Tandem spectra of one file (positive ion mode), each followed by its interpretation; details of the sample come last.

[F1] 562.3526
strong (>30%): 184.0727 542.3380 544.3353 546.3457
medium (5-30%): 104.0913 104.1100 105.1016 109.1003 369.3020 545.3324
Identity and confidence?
Best ion formula, uncertain: C28H53NO8P+. This scan alone may not settle the call. Retention time: 6.7 min.

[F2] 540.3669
strong (>30%): 184.0739 [C5H15NO4P+] 540.3662 [precursor]
medium (5-30%): 104.1072 [C5H14NO+] 125.0002 [C2H6O4P+]
weak (<5%): 86.0965 105.1118 185.0741 445.2830 507.5057 522.3590
Identity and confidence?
Ion C26H55NO8P+, likely [M+H]+ of C26H54NO8P; structure open. (p = 0.86). Retention time: 6.6 min.

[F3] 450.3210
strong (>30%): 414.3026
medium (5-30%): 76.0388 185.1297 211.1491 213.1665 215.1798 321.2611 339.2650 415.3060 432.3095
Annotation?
Composition C26H44NO5+; not identified further. This scan alone may not settle the call. Retention time: 6.3 min.

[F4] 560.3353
strong (>30%): 104.1069 [C5H14NO+] 184.0733 [C5H15NO4P+] 542.3262 [C28H49NO7P+ loss of H2O] 543.3265
medium (5-30%): 124.9999 [C2H6O4P+] 544.3377 560.3371 [precursor]
weak (<5%): 86.0968 185.0759 524.3120
Annotation?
Probably LPC 20:4;O, C28H50NO8P, as [M+H]+. (p = 0.81). Retention time: 6.4 min.

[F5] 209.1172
strong (>30%): 209.1184 [precursor]
medium (5-30%): 135.0437 [C8H7O2+ loss of C4H10O] 139.0386 [C7H7O3+ loss of C5H10] 153.0553 [C8H9O3+ loss of C4H8]
weak (<5%): 107.0500 [C7H7O+] 153.1222 154.0567 159.0082 177.1044 188.0614
Identity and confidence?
Composition C12H17O3+; not identified further. This scan alone may not settle the call. (p = 0.98). Retention time: 6.3 min.
Ranked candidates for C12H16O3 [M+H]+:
  0.19 1-(2,4-dihydroxyphenyl)-3-methylpentan-1-one, CCC(C)CC(=O)c1ccc(O)cc1O
  0.03 1-(2,4-dihydroxyphenyl)-3,3-dimethylbutan-1-one, CC(C)(C)CC(=O)c1ccc(O)cc1O
  0.78 other

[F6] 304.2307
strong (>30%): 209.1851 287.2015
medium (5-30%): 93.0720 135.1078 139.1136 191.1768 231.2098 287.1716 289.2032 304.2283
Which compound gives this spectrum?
Best ion formula, uncertain: C16H34NO2S+. This scan alone may not settle the call. Much of the strong signal is not assigned to this ion. Retention time: 6.6 min.

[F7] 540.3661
strong (>30%): 104.1073 [C5H14NO+] 184.0744 [C5H15NO4P+] 540.3639 [precursor]
medium (5-30%): 105.1096 124.9986 185.0811 [C9H13O4+] 194.0603 337.2088 522.3605 537.3370
Which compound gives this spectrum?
Best ion formula, uncertain: C26H55NO8P+. (p = 0.80). Retention time: 6.6 min.

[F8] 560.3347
strong (>30%): 104.1073 [C5H14NO+] 184.0732 [C5H15NO4P+] 542.3248 [C28H49NO7P+ loss of H2O] 543.3292
medium (5-30%): 86.0977 124.9992 [C2H6O4P+] 185.0796 544.3332 560.3343 [precursor]
weak (<5%): 524.3159
Which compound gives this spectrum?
Probably LPC 20:4;O, C28H50NO8P, as [M+H]+. (p = 0.81). Retention time: 6.4 min.

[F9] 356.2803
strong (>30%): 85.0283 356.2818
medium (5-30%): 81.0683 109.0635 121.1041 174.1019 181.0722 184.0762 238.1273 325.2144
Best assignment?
Best ion formula, uncertain: C20H38NO4+. Retention time: 6.5 min.

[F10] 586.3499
strong (>30%): 184.0733 [C5H15NO4P+] 566.3246 568.3375
medium (5-30%): 104.1071 [C5H14NO+] 124.9988 185.0803 [C9H13O4+] 567.3365 569.3428 584.3250 586.3546 [precursor]
What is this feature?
Ion C30H53NO8P+, likely [M+H]+ of C30H52NO8P; structure open. (p = 0.89). Retention time: 6.5 min.

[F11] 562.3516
strong (>30%): 104.1070 [C5H14NO+] 184.0742 [C5H15NO4P+] 544.3365
medium (5-30%): 86.0970 [C5H12N+] 185.0821 445.1887 542.3250 545.3389 546.3461 562.3564 [precursor]
What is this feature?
Tentatively the lipid PC 20:2 (C28H52NO8P, [M+H]+). This scan alone may not settle the call. (p = 0.69). Retention time: 6.7 min.

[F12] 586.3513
strong (>30%): 184.0734 [C5H15NO4P+] 568.3382 [C30H51NO7P+ loss of H2O]
medium (5-30%): 86.0946 104.1077 [C5H14NO+] 365.2253 [C21H34O3P+] 479.5079 566.3315 569.3465 [C30H52NO7P+•] 570.3549 583.2616
What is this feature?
Ion C30H53NO8P+, likely [M+H]+ of C30H52NO8P; structure open. (p = 0.74). Retention time: 6.8 min.

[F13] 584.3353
strong (>30%): 104.1079 [C5H14NO+] 184.0741 [C5H15NO4P+] 566.3266 [C30H49NO7P+ loss of H2O] 567.3295
medium (5-30%): 86.0965 [C5H12N+] 125.0002 [C2H6O4P+] 313.1081 [C18H17O5+] 568.3357 582.3216 584.3328 [precursor]
Identity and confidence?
Ion C30H51NO8P+, likely [M+H]+ of C30H50NO8P; structure open. Class: Glycerophospholipids. (p = 0.93). Retention time: 6.4 min.

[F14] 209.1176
strong (>30%): 209.1182 [precursor]
medium (5-30%): 139.0394 [C7H7O3+ loss of C5H10] 153.0542 [C8H9O3+ loss of C4H8]
weak (<5%): 95.0850 [C7H11+] 131.0012 135.0445 [C8H7O2+ loss of C4H10O] 136.0486 137.0591 [C8H9O2+ loss of C4H8O] 154.8815 165.0922
Identity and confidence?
Ion C12H17O3+, likely [M+H]+ of C12H16O3; structure open. This scan alone may not settle the call. (p = 0.76). Retention time: 6.4 min.
Ranked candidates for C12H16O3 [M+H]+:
  0.12 Primin, CCCCCC1=CC(=O)C=C(OC)C1=O
  0.03 2,4,4-trimethyl-2,3-dihydrochromene-6,7-diol, CC1CC(C)(C)c2cc(O)c(O)cc2O1
  0.85 other

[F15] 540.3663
strong (>30%): 104.1082 184.0742 [C5H15NO4P+] 540.3666 [precursor]
medium (5-30%): 125.0003 [C2H6O4P+] 507.4934
weak (<5%): 86.0971 [C5H12N+] 185.0766 258.1037 507.9956 523.3610
Which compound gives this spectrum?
Composition C26H55NO8P+; not identified further. This scan alone may not settle the call. (p = 0.96). Retention time: 6.5 min.

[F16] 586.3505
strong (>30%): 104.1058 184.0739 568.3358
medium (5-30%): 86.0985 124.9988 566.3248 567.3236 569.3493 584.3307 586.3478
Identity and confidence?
Composition C30H53NO8P+; not identified further. This scan alone may not settle the call. Retention time: 6.6 min.

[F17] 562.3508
strong (>30%): 184.0740 [C5H15NO4P+] 542.3262
medium (5-30%): 104.1074 [C5H14NO+] 124.9995 [C2H6O4P+] 185.0782 544.3412 [C28H51NO7P+ loss of H2O] 545.3404
weak (<5%): 86.0965 543.3278 560.3375
What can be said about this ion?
Probably PC 20:2, C28H52NO8P, as [M+H]+. (p = 0.78). Retention time: 6.5 min.

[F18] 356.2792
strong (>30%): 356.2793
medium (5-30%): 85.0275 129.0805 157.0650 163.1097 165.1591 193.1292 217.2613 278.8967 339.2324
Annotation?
Composition C20H38NO4+; not identified further. This scan alone may not settle the call. Retention time: 6.6 min.

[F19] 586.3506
strong (>30%): 184.0732 [C5H15NO4P+] 566.3273 568.3358
medium (5-30%): 104.1073 [C5H14NO+] 166.0629 [C5H13NO3P+] 185.0741 567.3348 569.3432 584.3260 586.3466 [precursor]
What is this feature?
Tentatively the lipid PC 22:4 (C30H52NO8P, [M+H]+). This scan alone may not settle the call. (p = 0.69). Retention time: 6.5 min.

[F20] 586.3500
strong (>30%): 184.0739 [C5H15NO4P+] 568.3403 [C30H51NO7P+ loss of H2O]
medium (5-30%): 104.1071 [C5H14NO+] 185.0775 566.3278 567.3286 569.3458 583.3318 584.3367 586.3522 [precursor]
Identity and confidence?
Ion C30H53NO8P+, likely [M+H]+ of C30H52NO8P; structure open. Class: Glycerophospholipids. (p = 0.90). Retention time: 6.6 min.

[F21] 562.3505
strong (>30%): 104.1077 [C5H14NO+] 184.0735 [C5H15NO4P+] 542.3257 544.3401 [C28H51NO7P+ loss of H2O]
medium (5-30%): 125.0001 [C2H6O4P+] 185.0773 545.3509
weak (<5%): 541.6104 546.3439 560.3327
Identity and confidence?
Probably PC 20:2, C28H52NO8P, as [M+H]+. (p = 0.76). Retention time: 6.6 min.

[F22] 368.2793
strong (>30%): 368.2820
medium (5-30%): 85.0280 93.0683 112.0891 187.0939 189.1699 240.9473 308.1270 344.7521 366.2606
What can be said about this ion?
Best ion formula, uncertain: C21H38NO4+. Retention time: 6.5 min.

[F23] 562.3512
strong (>30%): 184.0736 [C5H15NO4P+] 544.3406 [C28H51NO7P+ loss of H2O] 545.3492 [C28H52NO7P+•]
medium (5-30%): 104.1080 [C5H14NO+] 125.0006 [C2H6O4P+] 542.3281 543.3409 546.3398 560.3327 562.3498 [precursor]
Identity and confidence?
Probably PC 20:2, C28H52NO8P, as [M+H]+. (p = 0.78). Retention time: 6.7 min.

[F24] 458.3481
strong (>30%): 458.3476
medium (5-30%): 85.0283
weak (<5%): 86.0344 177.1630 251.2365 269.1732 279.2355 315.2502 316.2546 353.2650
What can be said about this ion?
Best ion formula, uncertain: C25H48NO6+. Retention time: 6.7 min.

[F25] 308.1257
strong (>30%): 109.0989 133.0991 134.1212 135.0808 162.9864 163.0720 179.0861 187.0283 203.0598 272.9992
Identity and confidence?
By mass alone: 135.0808 C9H11O+. Formula: undetermined. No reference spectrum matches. Retention time: 6.5 min.

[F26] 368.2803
strong (>30%): 85.0285 [C4H5O2+] 368.2812 [precursor]
weak (<5%): 81.0711 86.0336 97.1009 [C7H13+] 109.1062 123.1171 [C9H15+] 148.9039 207.1755 349.2350
Which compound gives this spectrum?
Composition C21H38NO4+; not identified further. This scan alone may not settle the call. (p = 0.96). Retention time: 6.5 min.

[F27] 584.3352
strong (>30%): 104.1069 [C5H14NO+] 184.0737 [C5H15NO4P+] 566.3246 [C30H49NO7P+ loss of H2O] 568.3387 584.3371 [precursor]
medium (5-30%): 86.0965 [C5H12N+] 124.9990 [C2H6O4P+] 567.3292 569.3389
weak (<5%): 570.3491
Which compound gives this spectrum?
Ion C30H51NO8P+, likely [M+H]+ of C30H50NO8P; structure open. (p = 0.93). Retention time: 6.7 min.

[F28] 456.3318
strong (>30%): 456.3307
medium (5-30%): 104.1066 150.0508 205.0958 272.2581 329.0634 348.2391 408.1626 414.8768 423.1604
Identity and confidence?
Best ion formula, uncertain: C25H46NO6+. Much of the strong signal is not assigned to this ion. Retention time: 6.4 min.

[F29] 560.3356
strong (>30%): 184.0736 [C5H15NO4P+] 542.3266
medium (5-30%): 104.1073 [C5H14NO+] 125.0008 [C2H6O4P+] 185.0743 291.1212 [C9H24O8P+] 544.3297 558.3219
weak (<5%): 292.1254 543.3231
What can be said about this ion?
Probably LPC 20:4;O, C28H50NO8P, as [M+H]+. (p = 0.87). Retention time: 6.3 min.

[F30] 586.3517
strong (>30%): 184.0753 [C12H10NO+] 568.3391 [C30H51NO7P+ loss of H2O]
medium (5-30%): 104.1073 [C5H14NO+] 125.0029 185.0766 566.3258 569.3463 [C30H52NO7P+•] 570.3491 584.3297 586.3510 [precursor]
What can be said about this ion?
Ion C30H53NO8P+, likely [M+H]+ of C30H52NO8P; structure open. Class: Glycerophospholipids. (p = 0.88). Retention time: 6.6 min.

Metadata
Sample origin: Homo sapiens
Acquired on: maXis 4G
Preparation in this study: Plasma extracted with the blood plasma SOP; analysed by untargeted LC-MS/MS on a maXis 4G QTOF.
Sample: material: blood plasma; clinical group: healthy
Dataset: Nobel twin study blood plasma
